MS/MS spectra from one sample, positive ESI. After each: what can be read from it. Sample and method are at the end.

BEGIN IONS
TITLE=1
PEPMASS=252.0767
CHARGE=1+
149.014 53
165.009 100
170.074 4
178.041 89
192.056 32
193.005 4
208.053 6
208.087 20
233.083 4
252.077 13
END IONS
[M+Na]+ of C9H15N3O2S; best candidate, uncertain: Ergothioneine, C[N+](C)(C)C(Cc1cnc([S-])[nH]1)C(=O)O. Class: Carboxylic acids and derivatives. Estimated probability 0.51. It comes off at 437 s. Collision energy 35.
Structure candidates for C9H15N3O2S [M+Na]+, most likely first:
  Ergothioneine, C[N+](C)(C)C(Cc1cnc([S-])[nH]1)C(=O)O (0.51)
  something else (0.49)
Fragment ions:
  149.014 C5H6N2NaS+
  165.009 C5H6N2NaOS+ (C4H9NO lost)
  178.041 C6H9N3NaS+ (C3H6O2 lost)
  192.056 C7H11N3NaS+ (C2H4O2 lost)
  193.005 C6H6N2NaO2S+ (C3H9N lost)
  208.087 C8H15N3NaS+ (CO2 lost)
  252.077 C9H15N3NaO2S+ (precursor)

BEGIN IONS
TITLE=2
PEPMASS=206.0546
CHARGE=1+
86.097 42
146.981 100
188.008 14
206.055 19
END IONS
[M+Na]+ of C5H14NO4P, probably Phosphocholine, C[N+](C)(C)CCOP(=O)([O-])O. Estimated probability 0.74. It comes off at 437 s. Collision energy 35.
Structure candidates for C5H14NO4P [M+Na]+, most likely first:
  Phosphocholine, C[N+](C)(C)CCOP(=O)([O-])O (0.74)
  something else (0.26)
Fragment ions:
  86.097 C5H12N+
  146.981 C2H5NaO4P+ (C3H9N lost)
  206.055 C5H14NNaO4P+ (precursor)

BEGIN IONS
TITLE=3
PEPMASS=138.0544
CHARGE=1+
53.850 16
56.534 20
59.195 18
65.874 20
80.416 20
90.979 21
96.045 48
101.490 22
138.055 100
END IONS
The ion is C7H8NO2+. This scan alone may not settle the call. It comes off at 458 s. Collision energy 35.

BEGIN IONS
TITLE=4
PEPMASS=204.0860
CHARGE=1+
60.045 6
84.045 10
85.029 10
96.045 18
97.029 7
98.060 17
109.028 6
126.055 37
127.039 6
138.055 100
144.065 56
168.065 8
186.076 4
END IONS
[M+H-H2O]+ of C8H15NO6; probably N-acetylglucosamine, CC(=O)NC1C(O)OC(CO)C(O)C1O or a near isomer. Class: Organooxygen compounds. Estimated probability 0.74. It comes off at 481 s. Collision energy 35.
Structure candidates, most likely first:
  N-acetylglucosamine, CC(=O)NC1C(O)OC(CO)C(O)C1O as [M+H-H2O]+ (0.28)
  N-Acetyl-D-Mannosamine, CC(=O)NC(C=O)C(O)C(O)C(O)CO as [M+H-H2O]+ (0.12)
  CC(=O)NC1C2OCC(O2)C(O)C1O as [M+H]+ (0.10)
  CC(=O)NC1C(O)C(O)OC(CO)C1O as [M+H-H2O]+ (0.04)
  something else (0.46)
Fragment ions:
  60.045 C2H6NO+
  84.045 C4H6NO+
  85.029 C4H5O2+
  96.045 C5H6NO+
  97.029 C5H5O2+
  98.060 C5H8NO+
  109.028 C6H5O2+ (C2H9NO3 lost)
  126.055 C6H8NO2+ (C2H6O3 lost)
  127.039 C6H7O3+ (C2H7NO2 lost)
  138.055 C7H8NO2+ (CH6O3 lost)
  144.065 C6H10NO3+ (C2H4O2 lost)
  168.065 C8H10NO3+ (2 H2O lost)

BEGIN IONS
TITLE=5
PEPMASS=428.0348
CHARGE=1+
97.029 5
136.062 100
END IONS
[M+H]+ of C10H15N5O10P2; best candidate, uncertain: Adenosine 5'-diphosphate, Nc1ncnc2c1ncn2C1OC(COP(=O)(O)OP(=O)(O)O)C(O)C1O. Class: Purine nucleotides. Estimated probability 0.69. It comes off at 485 s. Collision energy 35.
Structure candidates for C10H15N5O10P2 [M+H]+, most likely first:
  Adenosine 5'-diphosphate, Nc1ncnc2c1ncn2C1OC(COP(=O)(O)OP(=O)(O)O)C(O)C1O (0.69)
  Adenosine 3',5'-diphosphate, Nc1ncnc2c1ncn2C1OC(COP(=O)(O)O)C(OP(=O)(O)O)C1O (0.05)
  something else (0.26)
Fragment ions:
  97.029 C5H5O2+
  136.062 C5H6N5+

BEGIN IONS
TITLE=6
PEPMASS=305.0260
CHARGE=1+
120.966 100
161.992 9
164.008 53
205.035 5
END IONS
Ion formula probably C4H16N2NaO8P2+. Another ion of the same compound would help confirm this. Some main peaks are unassigned, so the spectrum may be mixed. It comes off at 488 s. Collision energy 35.

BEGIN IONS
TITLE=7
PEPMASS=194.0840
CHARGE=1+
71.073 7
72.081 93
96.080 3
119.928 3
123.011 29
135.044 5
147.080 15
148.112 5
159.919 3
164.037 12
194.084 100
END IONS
Ion formula probably C7H16NO3S+. Estimated probability 0.77. It comes off at 514 s. Collision energy 35.
Fragment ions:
  72.081 C4H10N+
  123.011 C3H7O3S+ (C4H9N lost)
  164.037 C5H10NO3S+ (C2H6 lost)
  194.084 C7H16NO3S+ (precursor)

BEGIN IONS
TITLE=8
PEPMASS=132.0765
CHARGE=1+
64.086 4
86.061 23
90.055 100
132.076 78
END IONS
Likely formula C4H9N3O2 ([M+H]+, ion C4H10N3O2+). Class: Carboxylic acids and derivatives. Estimated probability 0.76. It comes off at 524 s. Collision energy 35.
Structure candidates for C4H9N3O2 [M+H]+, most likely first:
  Creatine, CN(CC(=O)O)C(=N)N (0.32)
  2-carbamimidamidopropanoic acid, CC(NC(=N)N)C(=O)O (0.04)
  something else (0.64)
Fragment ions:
  90.055 C3H8NO2+ (CH2N2 lost)
  132.076 C4H10N3O2+ (precursor)

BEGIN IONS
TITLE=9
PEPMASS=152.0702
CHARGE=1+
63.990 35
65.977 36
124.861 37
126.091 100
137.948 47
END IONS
Ion formula probably C8H10NO2+. Some main peaks are unassigned, so the spectrum may be mixed. It comes off at 524 s. Collision energy 35.

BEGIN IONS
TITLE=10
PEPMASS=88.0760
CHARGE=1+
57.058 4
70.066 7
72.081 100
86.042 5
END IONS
The ion is C4H10NO+. It comes off at 531 s. Collision energy 35.

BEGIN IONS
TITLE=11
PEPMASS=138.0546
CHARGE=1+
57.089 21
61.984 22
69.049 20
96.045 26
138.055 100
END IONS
Ion formula probably C7H8NO2+. It comes off at 540 s. Collision energy 35.

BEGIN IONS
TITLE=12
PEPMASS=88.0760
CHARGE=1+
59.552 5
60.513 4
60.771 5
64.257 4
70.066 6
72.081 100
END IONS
The ion is C4H10NO+. It comes off at 554 s. Collision energy 35.

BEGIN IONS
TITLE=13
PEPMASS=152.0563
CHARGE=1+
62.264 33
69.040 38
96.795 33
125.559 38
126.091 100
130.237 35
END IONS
The ion is C5H6N5O+. This scan alone may not settle the call. Some main peaks are unassigned, so the spectrum may be mixed. It comes off at 558 s. Collision energy 35.

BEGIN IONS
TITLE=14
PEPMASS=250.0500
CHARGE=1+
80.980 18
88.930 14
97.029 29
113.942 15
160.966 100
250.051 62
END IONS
Reads as inorganic or metal-containing ion. Estimated probability 0.65. It comes off at 577 s. Collision energy 35.

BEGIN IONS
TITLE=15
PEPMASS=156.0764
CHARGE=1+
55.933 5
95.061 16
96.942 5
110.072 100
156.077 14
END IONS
Likely formula C6H9N3O2 ([M+H]+, ion C6H10N3O2+). Estimated probability 0.77. It comes off at 594 s. Collision energy 35.
Structure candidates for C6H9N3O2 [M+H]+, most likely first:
  histidine, NC(Cc1c[nH]cn1)C(=O)O (0.38)
  3-Imidazolyl-alanine, NC(Cc1ncc[nH]1)C(=O)O (0.08)
  Cc1ncc(N)n1CC(=O)O (in silico) (0.05)
  something else (0.49)
Fragment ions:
  95.061 C5H7N2+ (CH3NO2 lost)
  110.072 C5H8N3+ (CH2O2 lost)
  156.077 C6H10N3O2+ (precursor)

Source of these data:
Source: Mus musculus
Acquired on: Thermo Q Exactive Orbitrap
Preparation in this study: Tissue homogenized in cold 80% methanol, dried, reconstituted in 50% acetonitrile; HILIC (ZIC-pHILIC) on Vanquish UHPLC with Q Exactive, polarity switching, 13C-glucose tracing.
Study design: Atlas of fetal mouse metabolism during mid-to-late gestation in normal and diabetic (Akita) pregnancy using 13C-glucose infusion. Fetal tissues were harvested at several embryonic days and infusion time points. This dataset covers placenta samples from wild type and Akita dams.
Material: placenta
Method: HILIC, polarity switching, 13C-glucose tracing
Genotype: wild type
Run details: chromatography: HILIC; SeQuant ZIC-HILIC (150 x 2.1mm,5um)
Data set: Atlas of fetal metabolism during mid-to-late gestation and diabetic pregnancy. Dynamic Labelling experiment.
